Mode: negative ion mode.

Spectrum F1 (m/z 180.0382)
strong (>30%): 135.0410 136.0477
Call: Best ion formula, uncertain: C9H7O4-. What was isolated is the M+1 isotope of that ion. Retention 2.9 min. Energy setting: 30.

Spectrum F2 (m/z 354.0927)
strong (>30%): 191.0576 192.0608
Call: Ion formula C16H17O9-; adduct and structure open. What was isolated is the M+1 isotope of that ion. Retention 2.9 min. Energy setting: 30.

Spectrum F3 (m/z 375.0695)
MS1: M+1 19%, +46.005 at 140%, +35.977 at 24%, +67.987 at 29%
strong (>30%): 157.0261 [C8H6NaO2-]
medium (5-30%): 201.0174 [C9H6NaO4-]
Call: [M+Na-2H]- of C16H18O9; probably Chlorogenic Acid, O=C(C=Cc1ccc(O)c(O)c1)OC1CC(O)(C(=O)O)CC(O)C1O or a near isomer. Another ion of the same compound would help confirm this. Estimated probability 0.76. Retention 2.9 min. Energy setting: 30.

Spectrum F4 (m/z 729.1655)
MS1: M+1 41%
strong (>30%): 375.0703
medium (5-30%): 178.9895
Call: Ion formula C32H34NaO18-; adduct and structure open. Another ion of the same compound would help confirm this. Estimated probability 0.95. Retention 2.9 min. Energy setting: 30.

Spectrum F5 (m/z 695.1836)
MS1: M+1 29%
strong (>30%): 191.0556 [C7H11O6-]
medium (5-30%): 173.0452 [C7H9O5-] 179.0356 [C9H7O4-] 341.0842 353.0871 [C16H17O9-]
Call: Likely formula C31H36O18 ([M-H]-, ion C31H35O18-). Estimated probability 0.78. Retention 2.9 min. Energy setting: 30.

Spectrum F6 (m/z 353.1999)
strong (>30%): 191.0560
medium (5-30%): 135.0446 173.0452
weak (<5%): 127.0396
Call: Candidate ion formulas, none certain: C16H33O6S-, score 0.12. The spectrum may be mixed. Retention 2.9 min. Energy setting: 30.

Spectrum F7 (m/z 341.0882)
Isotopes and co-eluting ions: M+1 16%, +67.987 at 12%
strong (>30%): 135.0446 [C8H7O2-]
medium (5-30%): 179.0345 [C9H7O4-]
weak (<5%): 134.0367
Call: [M-H]- of C15H18O9; probably Caffeic acid 3-glucoside, O=C(O)C=Cc1ccc(O)c(OC2OC(CO)C(O)C(O)C2O)c1 or a near isomer. Class: Organooxygen compounds. Estimated probability 0.86. Retention 2.9 min. Energy setting: 30.
Chance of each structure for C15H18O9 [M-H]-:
- Glucocaffeic acid, O=C(O)C=Cc1ccc(OC2OC(CO)C(O)C(O)C2O)c(O)c1, p=0.10
- Caffeic acid hexoside, O=C(C=Cc1ccc(O)c(O)c1)OC1OC(CO)C(O)C(O)C1O, p=0.10
- Caffeic acid 3-glucoside, O=C(O)C=Cc1ccc(O)c(OC2OC(CO)C(O)C(O)C2O)c1, p=0.06
- not listed, p=0.74

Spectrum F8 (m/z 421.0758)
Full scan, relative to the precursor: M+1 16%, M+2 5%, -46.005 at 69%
strong (>30%): 179.0349 [C9H7O4-] 201.0169 [C9H6NaO4-] 375.0706 [C16H16NaO9- loss of CH2O2]
medium (5-30%): 135.0446 [C8H7O2-] 157.0267 [C8H6NaO2-] 161.0248 [C9H5O3-] 191.0579
Call: Best ion formula, uncertain: C17H18NaO11-. Another ion of the same compound would help confirm this. Estimated probability 0.86. Retention 3.1 min. Energy setting: 30.

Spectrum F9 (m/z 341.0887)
strong (>30%): 135.0443 [C8H7O2-] 179.0337
medium (5-30%): 134.0346
Call: [M-H]- of C15H18O9; probably Caffeic acid 3-glucoside, O=C(O)C=Cc1ccc(O)c(OC2OC(CO)C(O)C(O)C2O)c1 or a near isomer. Class: Organooxygen compounds. Estimated probability 0.87. Retention 3.1 min. Energy setting: 30.
Chance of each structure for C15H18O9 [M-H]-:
- Glucocaffeic acid, O=C(O)C=Cc1ccc(OC2OC(CO)C(O)C(O)C2O)c(O)c1, p=0.10
- Caffeic acid hexoside, O=C(C=Cc1ccc(O)c(O)c1)OC1OC(CO)C(O)C(O)C1O, p=0.10
- Caffeic acid 3-glucoside, O=C(O)C=Cc1ccc(O)c(OC2OC(CO)C(O)C(O)C2O)c1, p=0.06
- not listed, p=0.74

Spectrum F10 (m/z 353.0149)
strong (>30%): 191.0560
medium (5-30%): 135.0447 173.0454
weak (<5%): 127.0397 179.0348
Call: Candidate ion formulas, none certain: C15H13O6S2-, score 0.22. The spectrum may be mixed. Retention 3.1 min. Energy setting: 30.

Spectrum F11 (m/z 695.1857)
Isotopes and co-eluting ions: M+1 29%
strong (>30%): 191.0561 [C7H11O6-] 353.0883 [C16H17O9-]
Call: Likely formula C31H36O18 ([M-H]-, ion C31H35O18-). This scan alone may not settle the call. Estimated probability 0.73. Retention 3.1 min. Energy setting: 30.

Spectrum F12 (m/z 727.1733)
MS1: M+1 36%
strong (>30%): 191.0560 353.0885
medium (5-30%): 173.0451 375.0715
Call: Candidate ion formulas, none certain: C31H35O20-, score 0.89. If right, neutral C31H36O20, [M-H]-. Under C31H35O20-: peaks explained: 375.0715 C18H15O9-, 353.0885 C16H17O9-, 191.0560 C7H11O6-, 173.0451 C7H9O5-. Retention 3.1 min. Energy setting: 30.

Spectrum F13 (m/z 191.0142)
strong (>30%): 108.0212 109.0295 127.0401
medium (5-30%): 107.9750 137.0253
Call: No confident match or formula. The spectrum may be mixed. Retention 3.1 min. Energy setting: 30.

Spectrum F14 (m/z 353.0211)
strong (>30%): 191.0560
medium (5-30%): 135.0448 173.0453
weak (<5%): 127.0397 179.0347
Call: Candidate ion formulas, none certain: C11H15O9P2-, score 0.39. The spectrum may be mixed. Retention 3.1 min. Energy setting: 30.

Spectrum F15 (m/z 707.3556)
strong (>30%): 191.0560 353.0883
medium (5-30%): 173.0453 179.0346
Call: Not annotated. The spectrum may be mixed. Retention 3.1 min. Energy setting: 30.

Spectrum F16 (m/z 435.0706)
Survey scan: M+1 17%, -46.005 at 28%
strong (>30%): 191.0560 [C7H11O6-]
medium (5-30%): 173.0437 179.0345 [C9H7O4-]
Call: Best ion formula, uncertain: C17H20ClO11-. Another ion of the same compound would help confirm this. Estimated probability 0.60. Retention 3.2 min. Energy setting: 30.

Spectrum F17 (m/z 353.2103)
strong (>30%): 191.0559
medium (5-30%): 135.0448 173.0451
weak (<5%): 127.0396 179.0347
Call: Candidate ion formulas, none certain: C16H34O6P-, score 0.87. If right, neutral C16H35O6P, [M-H]-. The spectrum may be mixed. Retention 3.2 min. Energy setting: 30.

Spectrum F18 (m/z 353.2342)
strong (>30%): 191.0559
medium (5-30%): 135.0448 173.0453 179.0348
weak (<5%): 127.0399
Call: Ion formula C20H33O5-; adduct and structure open. Much of the strong signal is not assigned to this ion. The spectrum may be mixed. Retention 3.2 min. Energy setting: 30.

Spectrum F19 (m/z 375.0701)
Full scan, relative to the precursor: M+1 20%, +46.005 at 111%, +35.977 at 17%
strong (>30%): 134.0369 [C8H6O2-•] 135.0450 [C8H7O2- from *C=Cc1ccc(O)c(O)c1] 179.0339 [C9H7O4- caffeate] 201.0161 [C9H6NaO4-]
medium (5-30%): 157.0256 375.0696 [C16H16NaO9- precursor]
Call: [M+Na-2H]- of C16H18O9, probably Chlorogenic Acid, O=C(C=Cc1ccc(O)c(O)c1)OC1CC(O)(C(=O)O)CC(O)C1O. Another ion of the same compound would help confirm this. Estimated probability 0.80. Retention 3.2 min. Energy setting: 30.

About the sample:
Species: Ipomoea batatas
Instrument: Shimadzu LCMS-9030
Method: reversed-phase C18, negative mode, Shimadzu LCMS-9030 qTOF
Strain: Blesbok
Extract: 80% methanol
Material: leaves
Sample metadata: chromatography: Reversed phase; Shim pack Velox C18 (100 x 2.1 mm, 2.7 um)
Dataset: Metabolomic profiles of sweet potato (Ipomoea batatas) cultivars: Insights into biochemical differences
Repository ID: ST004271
